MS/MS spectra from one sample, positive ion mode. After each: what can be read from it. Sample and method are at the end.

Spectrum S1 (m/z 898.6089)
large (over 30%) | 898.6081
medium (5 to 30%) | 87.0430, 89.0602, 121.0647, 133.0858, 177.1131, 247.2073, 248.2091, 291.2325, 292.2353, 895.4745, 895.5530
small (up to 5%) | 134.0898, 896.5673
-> Ion formula probably C45H88NO16+. A better scan would help confirm this. It comes off at 6.3 min.

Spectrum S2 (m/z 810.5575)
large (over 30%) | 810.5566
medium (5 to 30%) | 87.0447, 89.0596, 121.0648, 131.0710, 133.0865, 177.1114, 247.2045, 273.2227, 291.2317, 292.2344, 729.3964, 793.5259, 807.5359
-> Ion formula probably C41H80NO14+. A better scan would help confirm this. It comes off at 6.3 min.
Chance of each structure for C41H76O14 [M+NH4]+: 0.30 CCCCCCCCCc1ccc(OCCOCCOCCOCCOCCOCCOCCOCCOCCOCCOCCOCCOCCO)cc1 | 0.70 something else
Assigned peaks: 87.0447: C4H7O2+ | 89.0596: C4H9O2+ | 121.0648: C8H9O+ | 131.0710: C6H11O3+ | 133.0865: C6H13O3+ | 177.1114: C8H17O4+ | 291.2317: C19H31O2+ | 810.5566: C41H80NO14+ (precursor)

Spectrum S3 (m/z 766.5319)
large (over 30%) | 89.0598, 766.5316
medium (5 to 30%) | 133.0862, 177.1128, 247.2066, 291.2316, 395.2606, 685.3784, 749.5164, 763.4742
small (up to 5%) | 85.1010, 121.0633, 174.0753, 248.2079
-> Ion formula probably C39H76NO13+. It comes off at 6.3 min.
Chance of each structure for C39H72O13 [M+NH4]+: 0.48 CCCCCCCCCc1ccc(OCCOCCOCCOCCOCCOCCOCCOCCOCCOCCOCCOCCO)cc1 | 0.52 something else
Assigned peaks: 85.1010: C6H13+ | 89.0598: C4H9O2+ | 133.0862: C6H13O3+ | 174.0753: C7H12NO4+ | 177.1128: C8H17O4+ | 247.2066: C17H27O+ | 291.2316: C19H31O2+ | 395.2606: C29H33N+• | 766.5316: C39H76NO13+ (precursor)

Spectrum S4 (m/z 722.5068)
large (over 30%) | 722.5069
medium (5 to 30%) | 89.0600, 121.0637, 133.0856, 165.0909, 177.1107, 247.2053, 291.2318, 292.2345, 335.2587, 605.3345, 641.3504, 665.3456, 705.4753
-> [M+NH4]+ of C37H68O12; a weak lead is CCCCCCCCCc1ccc(OCCOCCOCCOCCOCCOCCOCCOCCOCCOCCOCCO)cc1 or something close to it. It comes off at 6.3 min.
Chance of each structure for C37H68O12 [M+NH4]+: 0.31 CCCCCCCCCc1ccc(OCCOCCOCCOCCOCCOCCOCCOCCOCCOCCOCCO)cc1 | 0.07 CCCCCCC(C)(C)c1ccc(OCCOCCOCCOCCOCCOCCOCCOCCOCCOCCOCCO)cc1 | 0.05 CCC(C)CCC(CC)c1ccc(OCCOCCOCCOCCOCCOCCOCCOCCOCCOCCOCCO)cc1 | 0.03 CCCCCC(C)(CC)c1ccc(OCCOCCOCCOCCOCCOCCOCCOCCOCCOCCOCCO)cc1 | 0.54 something else
Assigned peaks: 89.0600: C4H9O2+ | 133.0856: C6H13O3+ | 165.0909: C10H13O2+ | 247.2053: C17H27O+ | 291.2318: C19H31O2+ | 335.2587: C21H35O3+ | 722.5069: C37H72NO12+ (precursor)

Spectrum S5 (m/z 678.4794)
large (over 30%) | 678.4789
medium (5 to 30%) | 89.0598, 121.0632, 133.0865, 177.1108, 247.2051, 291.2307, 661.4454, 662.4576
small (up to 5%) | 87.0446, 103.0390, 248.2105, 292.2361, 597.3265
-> Likely formula C35H64O11 ([M+NH4]+, ion C35H68NO11+). It comes off at 6.4 min.

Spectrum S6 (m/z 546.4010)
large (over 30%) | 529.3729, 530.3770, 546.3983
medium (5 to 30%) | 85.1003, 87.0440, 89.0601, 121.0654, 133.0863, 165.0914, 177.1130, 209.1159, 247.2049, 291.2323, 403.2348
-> [M+NH4]+ of C29H52O8; a weak lead is CCCCCCCCCc1ccc(OCCOCCOCCOCCOCCOCCOCCO)cc1 or something close to it. It comes off at 6.4 min.
Chance of each structure for C29H52O8 [M+NH4]+: 0.21 CCCCCCC(C)(C)c1ccc(OCCOCCOCCOCCOCCOCCOCCO)cc1 | 0.12 CCCCCCCCCc1ccc(OCCOCCOCCOCCOCCOCCOCCO)cc1 | 0.67 something else
Assigned peaks: 85.1003: C6H13+ | 87.0440: C4H7O2+ | 121.0654: C8H9O+ | 165.0914: C10H13O2+ | 247.2049: C17H27O+ | 291.2323: C19H31O2+ | 529.3729: C29H53O8+ (loss of NH3) | 546.3983: C29H56NO8+ (precursor)

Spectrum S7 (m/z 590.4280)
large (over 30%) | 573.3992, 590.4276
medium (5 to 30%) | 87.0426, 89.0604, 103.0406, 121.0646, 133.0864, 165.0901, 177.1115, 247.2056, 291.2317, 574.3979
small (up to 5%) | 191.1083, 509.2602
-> [M+NH4]+ of C31H56O9; a weak lead is CCCCCCCCCc1ccc(OCCOCCOCCOCCOCCOCCOCCOCCO)cc1 or something close to it. It comes off at 6.4 min.
Chance of each structure for C31H56O9 [M+NH4]+: 0.19 CCCCCCC(C)(C)c1ccc(OCCOCCOCCOCCOCCOCCOCCOCCO)cc1 | 0.18 CCCCCCCCCc1ccc(OCCOCCOCCOCCOCCOCCOCCOCCO)cc1 | 0.63 something else
Assigned peaks: 121.0646: C8H9O+ | 247.2056: C17H27O+ | 291.2317: C19H31O2+ | 573.3992: C31H57O9+ (loss of NH3) | 590.4276: C31H60NO9+ (precursor)

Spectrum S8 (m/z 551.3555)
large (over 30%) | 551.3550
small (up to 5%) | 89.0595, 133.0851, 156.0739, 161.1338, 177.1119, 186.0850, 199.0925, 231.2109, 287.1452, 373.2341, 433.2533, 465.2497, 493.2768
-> The ion is C29H52NaO8+. This ion alone may not settle the call. It comes off at 6.4 min.

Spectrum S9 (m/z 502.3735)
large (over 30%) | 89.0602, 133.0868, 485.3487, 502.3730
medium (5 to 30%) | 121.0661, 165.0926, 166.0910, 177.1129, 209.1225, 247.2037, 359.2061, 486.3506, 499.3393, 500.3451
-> The ion is C27H52NO7+. A better scan would help confirm this. It comes off at 6.4 min.
Chance of each structure for C27H48O7 [M+NH4]+: 0.31 CCCCCCCCCc1ccc(OCCOCCOCCOCCOCCOCCO)cc1 | 0.04 CCCCCCCCCc1ccccc1OCCOCCOCCOCCOCCOCCO | 0.65 something else
Assigned peaks: 359.2061: C18H31O7+ (loss of C9H21N) | 485.3487: C27H49O7+ (loss of NH3) | 502.3730: C27H52NO7+ (precursor)

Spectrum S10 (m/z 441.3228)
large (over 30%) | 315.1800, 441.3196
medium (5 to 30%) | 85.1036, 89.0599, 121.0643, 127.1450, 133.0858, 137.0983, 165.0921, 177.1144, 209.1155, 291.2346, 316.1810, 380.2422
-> By mass alone: 133.0858 C6H13O3+, 89.0599 C4H9O2+. Possible markers: 133.0858 (polyethylene glycol unit). It comes off at 6.4 min.

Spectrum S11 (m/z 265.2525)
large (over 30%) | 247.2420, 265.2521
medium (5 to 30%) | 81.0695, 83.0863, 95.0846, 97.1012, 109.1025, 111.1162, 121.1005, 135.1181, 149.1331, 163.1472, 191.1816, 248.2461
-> The ion is C18H33O+. A better scan would help confirm this. It comes off at 6.4 min.
Assigned peaks: 81.0695: C6H9+ (loss of C12H24O) | 83.0863: C6H11+ (loss of C12H22O) | 95.0846: C7H11+ (loss of C11H22O) | 97.1012: C7H13+ (loss of C11H20O) | 111.1162: C8H15+ (loss of C10H18O) | 121.1005: C9H13+ (loss of C9H20O) | 149.1331: C11H17+ (loss of C7H16O) | 247.2420: C18H31+ (loss of H2O) | 265.2521: C18H33O+ (precursor)

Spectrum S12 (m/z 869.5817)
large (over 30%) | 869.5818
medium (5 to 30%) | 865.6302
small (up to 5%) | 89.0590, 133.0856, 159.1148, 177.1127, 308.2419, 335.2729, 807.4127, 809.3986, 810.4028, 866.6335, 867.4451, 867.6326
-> Ion formula probably C42H86NaO16+. This ion alone may not settle the call. It comes off at 6.5 min.

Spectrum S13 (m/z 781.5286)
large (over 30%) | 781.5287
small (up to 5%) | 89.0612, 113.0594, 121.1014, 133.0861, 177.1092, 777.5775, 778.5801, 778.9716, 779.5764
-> Ion formula probably C38H78NaO14+. This ion alone may not settle the call. It comes off at 6.5 min.

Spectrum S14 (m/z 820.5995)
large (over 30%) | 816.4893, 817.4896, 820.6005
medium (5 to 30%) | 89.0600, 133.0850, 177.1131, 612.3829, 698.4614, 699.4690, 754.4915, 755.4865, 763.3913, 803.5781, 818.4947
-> Ion formula probably C40H86NO15+. A better scan would help confirm this. It comes off at 6.5 min.

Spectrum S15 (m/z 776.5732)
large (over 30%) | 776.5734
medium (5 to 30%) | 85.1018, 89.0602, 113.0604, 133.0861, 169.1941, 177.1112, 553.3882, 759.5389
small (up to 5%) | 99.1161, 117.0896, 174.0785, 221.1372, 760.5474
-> [M+NH4]+ of C38H78O14; a weak lead is CCCCCCCCCCCCOCCOCCOCCOCCOCCOCCOCCOCCOCCOCCOCCOCCOCCO or something close to it. A better scan would help confirm this. It comes off at 6.5 min.
Chance of each structure for C38H78O14 [M+NH4]+: 0.66 CCCCCCCCCCCCOCCOCCOCCOCCOCCOCCOCCOCCOCCOCCOCCOCCOCCO | 0.34 something else
Assigned peaks: 85.1018: C6H13+ | 89.0602: C4H9O2+ | 99.1161: C7H15+ | 113.0604: C6H9O2+ | 133.0861: C6H13O3+ | 776.5734: C38H82NO14+ (precursor)

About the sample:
Source: Homo sapiens
Acquired on: maXis impact HD
Study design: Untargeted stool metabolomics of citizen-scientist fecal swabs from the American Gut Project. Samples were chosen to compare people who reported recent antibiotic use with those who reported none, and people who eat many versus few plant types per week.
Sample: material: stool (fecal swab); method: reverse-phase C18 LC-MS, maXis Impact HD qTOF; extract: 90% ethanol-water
Dataset: American Gut Phase 1 - Metabolomics
Tags: human, stool, fecal, metabolome
